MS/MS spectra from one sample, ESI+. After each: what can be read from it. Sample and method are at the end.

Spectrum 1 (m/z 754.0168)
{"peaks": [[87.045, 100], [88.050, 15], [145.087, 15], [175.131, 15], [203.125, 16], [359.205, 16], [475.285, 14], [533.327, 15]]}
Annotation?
Fragments with one fitting formula: 145.087 C7H13O3+, 87.045 C4H7O2+. Elutes at 10.0 min.

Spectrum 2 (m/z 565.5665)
{"peaks": [[226.950, 13], [281.296, 16, "C18H37N2+"], [282.279, 97, "C18H36NO+"], [283.282, 16], [299.308, 22], [309.327, 18, "C20H41N2+"], [310.311, 100, "C20H40NO+"], [311.312, 17], [327.336, 30], [563.374, 15]]}
What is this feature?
Likely N-[2-(hexadecanoylamino)ethyl]octadecanamide, CCCCCCCCCCCCCCCCCC(=O)NCCNC(=O)CCCCCCCCCCCCCCC or a close isomer (C36H72N2O2, [M+H]+). Class: Fatty Acyls. A better scan would help confirm this. Elutes at 10.3 min.
Possible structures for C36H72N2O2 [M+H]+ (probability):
- 0.73 N-[2-(hexadecanoylamino)ethyl]octadecanamide, CCCCCCCCCCCCCCCCCC(=O)NCCNC(=O)CCCCCCCCCCCCCCC
- 0.27 other

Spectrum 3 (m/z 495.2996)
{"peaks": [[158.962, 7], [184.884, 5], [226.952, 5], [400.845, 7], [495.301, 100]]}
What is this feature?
Composition C29H45NaO3P+; not identified further. Another ion of the same compound would help confirm this. Elutes at 9.5 min.

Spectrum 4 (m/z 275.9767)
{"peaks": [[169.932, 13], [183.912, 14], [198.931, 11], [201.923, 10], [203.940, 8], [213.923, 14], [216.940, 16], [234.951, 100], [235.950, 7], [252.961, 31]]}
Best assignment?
Reads as inorganic or metal-containing ion. Elutes at 12.5 min.

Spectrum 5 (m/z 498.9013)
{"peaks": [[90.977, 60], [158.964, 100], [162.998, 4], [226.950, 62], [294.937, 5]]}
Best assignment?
Probably not a sample metabolite as such: salt cluster ion, C7H3O10F6Na6+. Elutes at 11.7 min.

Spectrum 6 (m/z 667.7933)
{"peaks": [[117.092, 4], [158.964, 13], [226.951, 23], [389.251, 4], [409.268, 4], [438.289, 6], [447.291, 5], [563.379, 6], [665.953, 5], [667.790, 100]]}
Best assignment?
Reads as inorganic or metal-containing ion. A better scan would help confirm this. Elutes at 11.6 min.

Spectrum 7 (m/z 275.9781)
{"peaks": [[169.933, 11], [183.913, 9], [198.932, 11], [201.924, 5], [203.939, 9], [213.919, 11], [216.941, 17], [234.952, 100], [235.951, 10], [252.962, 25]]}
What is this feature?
Reads as inorganic or metal-containing ion. Elutes at 12.5 min.

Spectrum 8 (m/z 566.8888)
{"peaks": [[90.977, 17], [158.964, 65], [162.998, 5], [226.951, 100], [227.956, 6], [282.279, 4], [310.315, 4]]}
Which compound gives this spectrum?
Reads as inorganic or metal-containing ion. Elutes at 11.6 min.

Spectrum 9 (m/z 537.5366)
{"peaks": [[281.295, 14, "C18H37N2+"], [282.279, 100, "C18H36NO+"], [283.283, 24], [299.307, 21, "C18H39N2O+"]]}
What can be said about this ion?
Tentatively N-[2-(hexadecanoylamino)ethyl]hexadecanamide, CCCCCCCCCCCCCCCC(=O)NCCNC(=O)CCCCCCCCCCCCCCC or a related isomer (C34H68N2O2, [M+H]+). Elutes at 11.8 min.
Possible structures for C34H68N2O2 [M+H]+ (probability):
- 0.68 N-[2-(hexadecanoylamino)ethyl]hexadecanamide, CCCCCCCCCCCCCCCC(=O)NCCNC(=O)CCCCCCCCCCCCCCC
- 0.32 other

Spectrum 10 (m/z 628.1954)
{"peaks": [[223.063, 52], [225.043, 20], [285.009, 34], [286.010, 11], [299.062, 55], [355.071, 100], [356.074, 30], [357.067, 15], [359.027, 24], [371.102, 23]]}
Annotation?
Reads as siloxane background ion. Elutes at 9.2 min.

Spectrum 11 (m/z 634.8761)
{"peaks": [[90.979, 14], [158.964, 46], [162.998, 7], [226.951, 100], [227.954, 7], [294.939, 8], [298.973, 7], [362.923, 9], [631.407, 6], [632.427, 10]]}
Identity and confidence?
Reads as inorganic or metal-containing ion. Elutes at 11.9 min.

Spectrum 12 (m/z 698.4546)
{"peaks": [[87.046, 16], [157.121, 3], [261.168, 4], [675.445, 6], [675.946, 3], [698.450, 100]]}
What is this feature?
Reads as siloxane background ion. A better scan would help confirm this. Elutes at 9.7 min.

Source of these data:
Sample origin: Mus musculus
MS platform: maXis
Preparation in this study: C18 reversed-phase UHPLC on a Bruker maXis Impact, positive polarity LC-MS/MS.
Study design: Mouse samples analysed by C18 reversed-phase LC-MS/MS in 96-well plate format as part of a SEED project.
Sample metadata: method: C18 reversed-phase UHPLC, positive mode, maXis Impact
Study: SEED - select analysis files
